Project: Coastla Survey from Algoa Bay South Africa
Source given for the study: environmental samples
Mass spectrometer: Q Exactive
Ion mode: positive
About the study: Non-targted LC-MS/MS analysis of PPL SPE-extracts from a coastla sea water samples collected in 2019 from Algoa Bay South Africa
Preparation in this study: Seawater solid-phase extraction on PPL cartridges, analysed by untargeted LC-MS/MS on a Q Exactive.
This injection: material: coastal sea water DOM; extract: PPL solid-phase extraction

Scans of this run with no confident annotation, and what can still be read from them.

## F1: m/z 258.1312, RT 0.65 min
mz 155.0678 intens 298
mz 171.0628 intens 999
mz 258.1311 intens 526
Ion formula probably C10H21NNaO5+. Confidence 0.52.
Peaks:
258.1311 = precursor
171.0628 = C6H12NaO4+
155.0678 = C6H12NaO3+

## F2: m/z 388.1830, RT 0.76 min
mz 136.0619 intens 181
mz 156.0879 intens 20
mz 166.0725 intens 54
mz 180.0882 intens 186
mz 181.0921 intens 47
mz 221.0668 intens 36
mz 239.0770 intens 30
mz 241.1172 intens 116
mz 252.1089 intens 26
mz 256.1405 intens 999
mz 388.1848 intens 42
Ion C15H26N5O7+, likely [M+H]+ of C15H25N5O7; structure open. Confidence 0.79.
Peaks:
388.1848 = precursor
256.1405 = C10H18N5O3+
241.1172 = C9H15N5O3+•
180.0882 = C7H10N5O+
166.0725 = C6H8N5O+
136.0619 = C5H6N5+

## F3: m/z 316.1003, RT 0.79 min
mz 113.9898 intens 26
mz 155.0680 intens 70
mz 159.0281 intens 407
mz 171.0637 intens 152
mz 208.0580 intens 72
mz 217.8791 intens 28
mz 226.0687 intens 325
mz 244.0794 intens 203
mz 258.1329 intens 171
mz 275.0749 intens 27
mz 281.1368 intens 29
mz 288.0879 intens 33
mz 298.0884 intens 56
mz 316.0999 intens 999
The ion is C11H19NNaO8+. Class: Organooxygen compounds. Confidence 0.96.
Peaks:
316.0999 = precursor
275.0749 = C9H16NaO8+
244.0794 = C8H15NNaO6+
226.0687 = C8H13NNaO5+
208.0580 = C8H11NNaO4+
171.0637 = C6H12NaO4+
155.0680 = C6H12NaO3+

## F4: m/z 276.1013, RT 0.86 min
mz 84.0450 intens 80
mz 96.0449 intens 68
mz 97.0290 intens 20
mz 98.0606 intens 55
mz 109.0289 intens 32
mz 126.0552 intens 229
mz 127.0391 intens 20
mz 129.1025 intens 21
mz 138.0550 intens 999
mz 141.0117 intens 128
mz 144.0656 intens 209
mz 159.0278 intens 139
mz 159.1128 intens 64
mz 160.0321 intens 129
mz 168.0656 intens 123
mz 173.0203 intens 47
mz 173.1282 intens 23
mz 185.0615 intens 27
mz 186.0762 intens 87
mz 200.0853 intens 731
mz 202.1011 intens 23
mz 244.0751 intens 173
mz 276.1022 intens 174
Losses from the precursor: CH4O to 244.0751. Tentative formulas, best first: C10H18N3O4S+ (score 0.74, explains 87%). If right, neutral C10H17N3O4S, [M+H]+. Assuming C10H18N3O4S+: peaks explained: 244.0751 C9H14N3O3S+, 200.0853 C8H14N3OS+, 186.0762 C8H12NO4+, 168.0656 C8H10NO3+, 159.1128 C7H15N2O2+, 144.0656 C6H10NO3+, 141.0117 C5H5N2OS+, 138.0550 C7H8NO2+, 126.0552 C6H8NO2+, 98.0606 C5H8NO+, 96.0449 C5H6NO+, 84.0450 C4H6NO+.

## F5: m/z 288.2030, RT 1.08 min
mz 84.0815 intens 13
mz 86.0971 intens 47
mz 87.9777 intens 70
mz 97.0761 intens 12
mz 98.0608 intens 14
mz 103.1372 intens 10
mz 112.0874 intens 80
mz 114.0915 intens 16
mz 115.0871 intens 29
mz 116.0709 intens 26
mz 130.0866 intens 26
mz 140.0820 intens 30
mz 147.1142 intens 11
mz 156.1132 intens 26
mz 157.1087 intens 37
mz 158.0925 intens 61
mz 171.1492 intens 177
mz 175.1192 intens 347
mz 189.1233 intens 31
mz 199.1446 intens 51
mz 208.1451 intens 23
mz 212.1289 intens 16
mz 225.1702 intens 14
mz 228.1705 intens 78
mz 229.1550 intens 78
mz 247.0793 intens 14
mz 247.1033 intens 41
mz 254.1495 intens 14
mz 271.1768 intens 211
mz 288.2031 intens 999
Likely isoleucylarginine, CCC(C)C(N)C(=O)NC(CCCN=C(N)N)C(=O)O or a close isomer (C12H25N5O3, [M+H]+). Confidence 0.74.
Peaks:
288.2031 = precursor
271.1768 = C12H23N4O3+
229.1550 = C11H21N2O3+
228.1705 = C11H22N3O2+
208.1451 = C11H18N3O+
199.1446 = C10H19N2O2+
189.1233 = C8H17N2O3+
175.1192 = C6H15N4O2+
171.1492 = C9H19N2O+
158.0925 = C6H12N3O2+
157.1087 = C6H13N4O+
156.1132 = C7H14N3O+
140.0820 = C6H10N3O+
130.0866 = C6H12NO2+
116.0709 = C5H10NO2+
115.0871 = C5H11N2O+
112.0874 = C5H10N3+
98.0608 = C5H8NO+
86.0971 = C5H12N+
Ranked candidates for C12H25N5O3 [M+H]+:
LR dipeptide, CC(C)CC(N)C(=O)NC(CCCN=C(N)N)C(=O)O 0.24
isoleucylarginine, CCC(C)C(N)C(=O)NC(CCCN=C(N)N)C(=O)O 0.13
none of these 0.63

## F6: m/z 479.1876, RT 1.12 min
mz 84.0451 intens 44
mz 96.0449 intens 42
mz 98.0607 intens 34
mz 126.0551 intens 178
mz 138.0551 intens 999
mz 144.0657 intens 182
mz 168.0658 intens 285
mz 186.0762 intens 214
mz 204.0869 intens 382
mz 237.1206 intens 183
Likely (NAG)(NAM)-None, CC(=O)NC1C(OC2C(CO)OC(O)C(NC(C)=O)C2OC(C)C(=O)O)OC(CO)C(O)C1O or a close isomer (C19H32N2O13, [M+H-H2O]+). Confidence 0.82.
Peaks:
204.0869 = C8H14NO5+
186.0762 = C8H12NO4+
168.0658 = C8H10NO3+
144.0657 = C6H10NO3+
138.0551 = C7H8NO2+
126.0551 = C6H8NO2+
96.0449 = C5H6NO+
84.0451 = C4H6NO+
Ranked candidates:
(NAG)(NAM)-None, CC(=O)NC1C(OC2C(CO)OC(O)C(NC(C)=O)C2OC(C)C(=O)O)OC(CO)C(O)C1O as [M+H-H2O]+ 0.48
(NAG)(anNAM)-None, CC(=O)NC1C(OC2C3COC(O3)C(NC(C)=O)C2OC(C)C(=O)O)OC(CO)C(O)C1O as [M+H]+ 0.07
beta-MurNAc-(1->4)-GlcpNAc, CC(=O)NC1C(O)OC(CO)C(OC2OC(CO)C(O)C(OC(C)C(=O)O)C2NC(C)=O)C1O as [M+H-H2O]+ 0.07
CC(=O)NC1C(OC(=O)C(C)OC2C(O)C(CO)OC(O)C2NC(C)=O)OC(CO)C(O)C1O as [M+H-H2O]+ 0.03
none of these 0.35

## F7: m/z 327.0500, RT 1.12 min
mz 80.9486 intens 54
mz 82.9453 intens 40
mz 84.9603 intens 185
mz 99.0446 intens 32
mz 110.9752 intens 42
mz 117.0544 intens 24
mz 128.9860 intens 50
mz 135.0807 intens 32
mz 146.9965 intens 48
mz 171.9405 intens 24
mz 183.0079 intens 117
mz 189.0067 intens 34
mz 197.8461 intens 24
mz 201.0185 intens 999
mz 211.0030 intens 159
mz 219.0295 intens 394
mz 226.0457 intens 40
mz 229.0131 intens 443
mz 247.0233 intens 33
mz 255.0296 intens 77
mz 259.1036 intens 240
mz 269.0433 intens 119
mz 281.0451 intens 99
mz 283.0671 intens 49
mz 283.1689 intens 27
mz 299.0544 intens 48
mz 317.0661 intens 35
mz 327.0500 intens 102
Likely metal adduct ion. Confidence 0.68.

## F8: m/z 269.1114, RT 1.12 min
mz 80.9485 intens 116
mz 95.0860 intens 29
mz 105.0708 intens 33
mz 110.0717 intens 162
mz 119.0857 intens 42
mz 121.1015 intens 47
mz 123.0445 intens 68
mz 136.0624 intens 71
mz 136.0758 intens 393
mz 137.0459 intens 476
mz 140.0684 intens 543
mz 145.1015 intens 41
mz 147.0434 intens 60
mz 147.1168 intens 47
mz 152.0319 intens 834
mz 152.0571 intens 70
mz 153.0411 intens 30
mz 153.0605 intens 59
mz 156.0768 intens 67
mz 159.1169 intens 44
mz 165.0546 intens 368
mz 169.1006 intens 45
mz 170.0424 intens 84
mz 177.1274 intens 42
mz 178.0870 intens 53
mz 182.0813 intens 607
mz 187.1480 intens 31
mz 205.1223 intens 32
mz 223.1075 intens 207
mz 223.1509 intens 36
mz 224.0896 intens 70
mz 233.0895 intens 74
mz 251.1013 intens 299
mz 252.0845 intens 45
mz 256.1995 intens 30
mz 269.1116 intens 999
[M+Na]+ of C10H18N2O5; best candidate, uncertain: gamma-glutamylvaline, CC(C)C(NC(=O)CCC(N)C(=O)O)C(=O)O. This ion alone may not settle the call. Confidence 0.53.
Peaks:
269.1116 = precursor
252.0845 = C10H15NNaO5+
251.1013 = C10H16N2NaO4+
224.0896 = C9H15NNaO4+
182.0813 = C9H12NO3+
178.0870 = C10H12NO2+
170.0424 = C5H9NNaO4+
165.0546 = C9H9O3+
152.0319 = C5H7NNaO3+
140.0684 = C5H11NNaO2+
136.0758 = C8H10NO+
123.0445 = C7H7O2+
121.1015 = C9H13+
119.0857 = C9H11+

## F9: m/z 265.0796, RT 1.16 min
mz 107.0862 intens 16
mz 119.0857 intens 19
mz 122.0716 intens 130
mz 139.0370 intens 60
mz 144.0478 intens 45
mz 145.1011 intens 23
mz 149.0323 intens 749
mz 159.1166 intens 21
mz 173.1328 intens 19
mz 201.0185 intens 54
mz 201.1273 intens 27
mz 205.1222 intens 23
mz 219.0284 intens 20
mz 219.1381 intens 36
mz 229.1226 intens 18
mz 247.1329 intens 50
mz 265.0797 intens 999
[M+Na]+ of C10H14N2O5; a weak lead is Thymidine, Cc1cn(C2CC(O)C(CO)O2)c(=O)[nH]c1=O or something close to it. Class: Pyrimidine nucleosides. Confidence 0.62.
Peaks:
265.0797 = precursor
149.0323 = C5H6N2NaO2+
139.0370 = C5H8NaO3+
Ranked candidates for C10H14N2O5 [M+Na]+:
Thymidine, Cc1cn(C2CC(O)C(CO)O2)c(=O)[nH]c1=O 0.47
none of these 0.53

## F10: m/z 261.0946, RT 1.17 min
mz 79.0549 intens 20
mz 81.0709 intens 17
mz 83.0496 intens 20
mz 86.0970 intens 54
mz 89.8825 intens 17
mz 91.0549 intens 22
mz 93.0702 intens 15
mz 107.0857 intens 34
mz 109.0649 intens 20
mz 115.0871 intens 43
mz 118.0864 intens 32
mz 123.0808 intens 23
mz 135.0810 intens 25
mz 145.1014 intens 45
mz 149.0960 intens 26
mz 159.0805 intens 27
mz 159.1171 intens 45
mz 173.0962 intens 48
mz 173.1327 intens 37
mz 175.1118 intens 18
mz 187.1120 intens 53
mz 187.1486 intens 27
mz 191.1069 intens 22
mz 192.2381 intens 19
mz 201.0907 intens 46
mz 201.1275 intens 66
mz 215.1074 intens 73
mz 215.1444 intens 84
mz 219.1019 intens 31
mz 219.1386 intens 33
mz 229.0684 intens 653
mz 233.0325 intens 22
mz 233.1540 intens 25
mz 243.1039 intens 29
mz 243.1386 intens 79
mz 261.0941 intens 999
Ion formula probably C9H18NaO7+. This scan alone may not settle the call. Confidence 0.87.
Peaks:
261.0941 = precursor
229.0684 = C8H14NaO6+
107.0857 = C8H11+

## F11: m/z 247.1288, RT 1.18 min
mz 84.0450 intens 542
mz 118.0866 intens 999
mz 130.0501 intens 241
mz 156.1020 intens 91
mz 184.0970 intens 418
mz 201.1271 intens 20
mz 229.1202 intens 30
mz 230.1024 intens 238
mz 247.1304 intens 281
[M+H]+ of C10H18N2O5, probably gamma-glutamylvaline, CC(C)C(NC(=O)CCC(N)C(=O)O)C(=O)O. Confidence 0.72.
Peaks:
247.1304 = precursor
230.1024 = C10H16NO5+
184.0970 = C9H14NO3+
156.1020 = C8H14NO2+
130.0501 = C5H8NO3+ (*C(=O)CCC(N)C(=O)O)
118.0866 = C5H12NO2+ (*NC(C(=O)O)C(C)C)
84.0450 = C4H6NO+
Ranked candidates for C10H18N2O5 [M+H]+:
gamma-glutamylvaline, CC(C)C(NC(=O)CCC(N)C(=O)O)C(=O)O 0.72
2-amino-5-[[(1S)-1-carboxybutyl]amino]-5-oxopentanoic acid, CCCC(NC(=O)CCC(N)C(=O)O)C(=O)O 0.08
none of these 0.20

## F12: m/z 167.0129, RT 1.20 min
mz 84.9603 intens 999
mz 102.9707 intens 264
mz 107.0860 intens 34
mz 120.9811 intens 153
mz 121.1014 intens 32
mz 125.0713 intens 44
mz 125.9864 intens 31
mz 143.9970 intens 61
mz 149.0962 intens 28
Likely inorganic or metal-containing ion. Confidence 0.80.

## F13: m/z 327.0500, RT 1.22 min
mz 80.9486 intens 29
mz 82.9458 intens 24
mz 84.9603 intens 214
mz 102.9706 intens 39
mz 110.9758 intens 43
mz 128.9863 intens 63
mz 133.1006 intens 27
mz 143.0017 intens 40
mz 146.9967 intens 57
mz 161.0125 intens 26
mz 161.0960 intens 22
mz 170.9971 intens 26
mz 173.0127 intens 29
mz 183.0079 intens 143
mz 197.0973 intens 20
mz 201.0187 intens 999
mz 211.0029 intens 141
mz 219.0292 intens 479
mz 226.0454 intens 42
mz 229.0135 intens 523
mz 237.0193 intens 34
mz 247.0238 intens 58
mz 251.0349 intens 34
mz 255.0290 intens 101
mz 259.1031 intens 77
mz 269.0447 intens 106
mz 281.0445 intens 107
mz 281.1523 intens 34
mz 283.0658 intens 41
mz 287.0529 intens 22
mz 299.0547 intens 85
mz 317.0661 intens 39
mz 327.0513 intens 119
Likely metal adduct ion. Confidence 0.68.

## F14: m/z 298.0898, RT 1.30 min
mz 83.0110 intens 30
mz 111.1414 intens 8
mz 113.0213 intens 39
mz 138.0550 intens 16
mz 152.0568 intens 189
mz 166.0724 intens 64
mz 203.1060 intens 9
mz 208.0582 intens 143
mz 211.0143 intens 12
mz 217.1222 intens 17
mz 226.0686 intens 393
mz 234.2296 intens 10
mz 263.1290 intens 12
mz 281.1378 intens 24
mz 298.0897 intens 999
Ion C11H17NNaO7+, likely [M+Na]+ of C11H17NO7; structure open. Confidence 0.82.
Peaks:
298.0897 = precursor
226.0686 = C8H13NNaO5+
208.0582 = C8H11NNaO4+
138.0550 = C7H8NO2+
113.0213 = C3H6NaO3+
83.0110 = C2H4NaO2+
Ranked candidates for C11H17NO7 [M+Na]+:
CC(O)=NC1C2OCC(O2)C(O)C1OC(C)C(=O)O 0.25
CC(=O)NC1C2COC(O2)C(O)C1OC(C)C(=O)O 0.10
C=CC(=O)OC(C(C=O)NC(C)=O)C(O)C(O)CO 0.05
none of these 0.60

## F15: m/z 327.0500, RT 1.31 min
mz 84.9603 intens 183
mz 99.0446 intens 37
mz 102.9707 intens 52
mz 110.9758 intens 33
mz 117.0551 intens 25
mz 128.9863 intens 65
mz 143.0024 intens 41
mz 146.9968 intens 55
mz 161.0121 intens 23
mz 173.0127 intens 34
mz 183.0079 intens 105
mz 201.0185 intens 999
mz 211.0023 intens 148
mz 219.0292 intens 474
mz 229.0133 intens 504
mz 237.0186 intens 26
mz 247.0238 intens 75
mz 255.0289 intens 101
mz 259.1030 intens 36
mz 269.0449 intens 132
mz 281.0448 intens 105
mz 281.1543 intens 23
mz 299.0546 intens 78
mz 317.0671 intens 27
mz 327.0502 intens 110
Likely metal adduct ion. Confidence 0.68.
